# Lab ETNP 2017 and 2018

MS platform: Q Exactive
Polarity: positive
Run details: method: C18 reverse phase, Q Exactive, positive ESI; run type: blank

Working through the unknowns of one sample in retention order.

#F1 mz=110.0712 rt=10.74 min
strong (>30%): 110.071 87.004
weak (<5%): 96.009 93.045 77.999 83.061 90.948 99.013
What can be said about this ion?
Ion formula C5H8N3+; adduct and structure open. This scan alone may not settle the call.

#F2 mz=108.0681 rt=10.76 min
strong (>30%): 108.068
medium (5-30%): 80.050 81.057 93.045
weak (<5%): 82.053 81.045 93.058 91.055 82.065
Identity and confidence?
Neutral losses: HCN to 81.057. Fragments with one fitting formula: 93.045 C5H5N2+, 81.045 C4H5N2+, 80.050 C5H6N+.

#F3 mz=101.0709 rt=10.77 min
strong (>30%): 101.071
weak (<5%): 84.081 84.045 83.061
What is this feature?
Likely formula C4H8N2O ([M+H]+, ion C4H9N2O+). Estimated probability 0.86.
Structure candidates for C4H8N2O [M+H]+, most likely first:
[O-][N+]1=NCCCC1 (in silico): 9%
1-hydroxypyrrolidin-2-imine, N=C1CCCN1O: 4%
something else: 87%
Peak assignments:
83.061 = C4H7N2+ loss of H2O
84.045 = C4H6NO+ loss of NH3
101.071 = precursor

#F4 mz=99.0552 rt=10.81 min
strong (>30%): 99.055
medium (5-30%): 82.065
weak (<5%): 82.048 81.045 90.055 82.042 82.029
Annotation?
Ion formula probably C4H7N2O+.

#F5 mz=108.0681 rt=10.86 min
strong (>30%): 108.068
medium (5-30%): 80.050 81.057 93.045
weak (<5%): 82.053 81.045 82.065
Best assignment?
Neutral losses: HCN to 81.057. Fragments with one fitting formula: 93.045 C5H5N2+, 81.045 C4H5N2+, 80.050 C5H6N+.

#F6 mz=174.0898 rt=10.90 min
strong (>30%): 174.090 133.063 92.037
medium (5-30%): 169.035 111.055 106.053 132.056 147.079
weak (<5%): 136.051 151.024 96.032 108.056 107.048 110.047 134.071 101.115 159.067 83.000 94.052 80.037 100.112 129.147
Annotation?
Neutral losses: HCN to 147.079. Fragments with one fitting formula: 132.056 C7H6N3+.

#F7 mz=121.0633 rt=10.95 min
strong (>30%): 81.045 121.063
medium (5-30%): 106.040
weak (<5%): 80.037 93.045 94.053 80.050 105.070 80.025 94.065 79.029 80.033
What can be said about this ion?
Fragments with one fitting formula: 106.040 C5H4N3+, 81.045 C4H5N2+.

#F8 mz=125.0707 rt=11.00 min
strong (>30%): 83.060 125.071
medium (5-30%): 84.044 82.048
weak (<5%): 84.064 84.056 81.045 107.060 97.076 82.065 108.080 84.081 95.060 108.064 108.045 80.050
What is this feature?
Likely formula C6H8N2O ([M+H]+, ion C6H9N2O+). Estimated probability 0.79.
Peak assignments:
81.045 = C4H5N2+ loss of C2H4O
83.060 = C4H7N2+ loss of C2H2O
84.044 = C4H6NO+ loss of C2H3N
125.071 = precursor

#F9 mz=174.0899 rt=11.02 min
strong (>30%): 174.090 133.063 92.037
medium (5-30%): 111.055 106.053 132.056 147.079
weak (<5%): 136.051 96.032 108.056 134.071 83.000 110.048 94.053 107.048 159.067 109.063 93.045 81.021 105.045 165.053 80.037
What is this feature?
Neutral losses: HCN to 147.079. Fragments with one fitting formula: 132.056 C7H6N3+.

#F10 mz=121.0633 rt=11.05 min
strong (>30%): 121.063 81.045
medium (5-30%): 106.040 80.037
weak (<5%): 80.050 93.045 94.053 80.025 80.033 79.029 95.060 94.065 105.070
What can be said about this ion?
Fragments with one fitting formula: 106.040 C5H4N3+, 81.045 C4H5N2+.

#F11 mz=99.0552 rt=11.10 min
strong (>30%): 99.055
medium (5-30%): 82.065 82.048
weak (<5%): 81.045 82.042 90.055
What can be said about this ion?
Ion formula probably C4H7N2O+.

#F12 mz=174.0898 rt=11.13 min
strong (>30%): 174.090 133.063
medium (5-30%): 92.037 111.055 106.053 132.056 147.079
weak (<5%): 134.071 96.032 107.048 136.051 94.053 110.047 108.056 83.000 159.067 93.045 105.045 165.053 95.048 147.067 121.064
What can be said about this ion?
Neutral losses: HCN to 147.079. Fragments with one fitting formula: 134.071 C7H8N3+, 132.056 C7H6N3+.

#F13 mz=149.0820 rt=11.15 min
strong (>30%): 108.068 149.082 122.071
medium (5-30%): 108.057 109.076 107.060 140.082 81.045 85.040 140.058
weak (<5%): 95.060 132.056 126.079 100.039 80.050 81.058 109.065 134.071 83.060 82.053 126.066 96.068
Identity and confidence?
Likely formula C7H8N4 ([M+H]+, ion C7H9N4+). Estimated probability 0.85.
Peak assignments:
81.045 = C4H5N2+ loss of C3H4N2
95.060 = C5H7N2+ loss of C2H2N2
107.060 = C6H7N2+ loss of CH2N2
108.057 = C5H6N3+ loss of C2H3N
108.068 = C6H8N2+•
109.076 = C6H9N2+ loss of CN2
122.071 = C6H8N3+ loss of HCN
132.056 = C7H6N3+ loss of NH3
149.082 = precursor

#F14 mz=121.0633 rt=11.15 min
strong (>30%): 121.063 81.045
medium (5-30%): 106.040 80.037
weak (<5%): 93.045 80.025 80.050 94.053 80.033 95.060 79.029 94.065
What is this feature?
Fragments with one fitting formula: 106.040 C5H4N3+, 81.045 C4H5N2+.

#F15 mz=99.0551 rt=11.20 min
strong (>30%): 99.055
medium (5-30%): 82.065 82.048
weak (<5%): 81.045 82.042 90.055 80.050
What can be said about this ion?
Ion formula probably C4H7N2O+.

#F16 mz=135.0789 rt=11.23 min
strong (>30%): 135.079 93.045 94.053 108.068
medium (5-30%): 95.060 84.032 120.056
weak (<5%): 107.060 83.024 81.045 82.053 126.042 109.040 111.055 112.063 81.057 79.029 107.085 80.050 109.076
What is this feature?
Neutral losses: HCN to 108.068. Fragments with one fitting formula: 120.056 C6H6N3+, 95.060 C5H7N2+, 93.045 C5H5N2+.

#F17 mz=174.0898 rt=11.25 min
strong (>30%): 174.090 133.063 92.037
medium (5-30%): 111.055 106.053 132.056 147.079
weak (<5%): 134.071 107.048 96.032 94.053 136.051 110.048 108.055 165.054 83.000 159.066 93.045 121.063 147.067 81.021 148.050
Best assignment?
Neutral losses: HCN to 147.079. Fragments with one fitting formula: 134.071 C7H8N3+, 132.056 C7H6N3+.

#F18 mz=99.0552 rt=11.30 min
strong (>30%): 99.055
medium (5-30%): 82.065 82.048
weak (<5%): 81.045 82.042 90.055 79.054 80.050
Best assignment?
Ion formula probably C4H7N2O+.

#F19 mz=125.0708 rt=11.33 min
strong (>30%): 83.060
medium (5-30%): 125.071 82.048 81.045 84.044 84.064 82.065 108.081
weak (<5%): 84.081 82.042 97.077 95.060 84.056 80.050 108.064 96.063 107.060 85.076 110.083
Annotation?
Likely formula C6H8N2O ([M+H]+, ion C6H9N2O+). Estimated probability 0.78.
Peak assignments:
81.045 = C4H5N2+ loss of C2H4O
82.065 = C5H8N+ loss of HNCO
83.060 = C4H7N2+ loss of C2H2O
84.044 = C4H6NO+ loss of C2H3N
125.071 = precursor

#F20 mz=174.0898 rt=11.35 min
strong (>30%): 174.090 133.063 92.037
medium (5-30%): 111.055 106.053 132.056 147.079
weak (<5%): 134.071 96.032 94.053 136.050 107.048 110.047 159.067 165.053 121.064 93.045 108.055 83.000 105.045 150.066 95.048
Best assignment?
Neutral losses: HCN to 147.079. Fragments with one fitting formula: 134.071 C7H8N3+, 132.056 C7H6N3+.

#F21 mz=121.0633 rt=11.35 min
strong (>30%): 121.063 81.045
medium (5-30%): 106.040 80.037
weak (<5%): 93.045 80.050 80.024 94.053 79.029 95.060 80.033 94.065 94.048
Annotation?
Fragments with one fitting formula: 106.040 C5H4N3+, 81.045 C4H5N2+.

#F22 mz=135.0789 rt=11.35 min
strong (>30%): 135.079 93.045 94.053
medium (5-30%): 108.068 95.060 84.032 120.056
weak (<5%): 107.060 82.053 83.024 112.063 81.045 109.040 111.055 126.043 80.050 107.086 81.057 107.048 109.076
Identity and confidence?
Neutral losses: HCN to 108.068. Fragments with one fitting formula: 120.056 C6H6N3+, 95.060 C5H7N2+, 93.045 C5H5N2+.
